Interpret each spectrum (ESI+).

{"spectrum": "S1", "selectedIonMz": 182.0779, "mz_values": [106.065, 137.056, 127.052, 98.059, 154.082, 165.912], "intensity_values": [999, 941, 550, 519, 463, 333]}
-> Mass differences fit CO to 154.082, CH3NO to 137.056. Best ion formula, uncertain: C7H13NNaO3+. (p = 0.62). Retention 12.3 min. CE 15.
Possible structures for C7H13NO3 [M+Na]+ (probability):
- C2:0 N-Acyl 5-aminovaleric acid, CC(=O)NCCCCC(=O)O (30%)
- something else (70%)

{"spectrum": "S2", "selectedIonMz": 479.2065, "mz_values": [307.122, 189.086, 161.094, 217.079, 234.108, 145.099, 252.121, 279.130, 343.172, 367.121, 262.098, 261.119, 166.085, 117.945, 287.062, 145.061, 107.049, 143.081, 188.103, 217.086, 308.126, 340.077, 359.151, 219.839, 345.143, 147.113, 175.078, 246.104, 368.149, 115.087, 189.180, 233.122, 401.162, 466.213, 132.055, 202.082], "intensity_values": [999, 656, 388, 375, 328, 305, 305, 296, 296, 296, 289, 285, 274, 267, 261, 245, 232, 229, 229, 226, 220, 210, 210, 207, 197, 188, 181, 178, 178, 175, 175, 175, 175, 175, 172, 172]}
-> Mass differences fit C6H6 to 401.162. By mass alone: 115.087 C5H11N2O+. No formula scored well. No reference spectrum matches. Retention 12.4 min. CE 15.

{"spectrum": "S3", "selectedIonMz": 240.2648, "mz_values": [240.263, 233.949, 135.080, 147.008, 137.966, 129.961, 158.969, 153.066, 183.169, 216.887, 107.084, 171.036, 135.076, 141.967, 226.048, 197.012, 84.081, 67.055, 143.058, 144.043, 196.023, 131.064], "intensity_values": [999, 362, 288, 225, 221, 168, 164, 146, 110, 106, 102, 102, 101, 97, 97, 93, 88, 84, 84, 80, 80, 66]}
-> No formula scored well. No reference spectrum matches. Retention 12.4 min. CE 15.

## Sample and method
MS platform: Waters SYNAPT G2-S
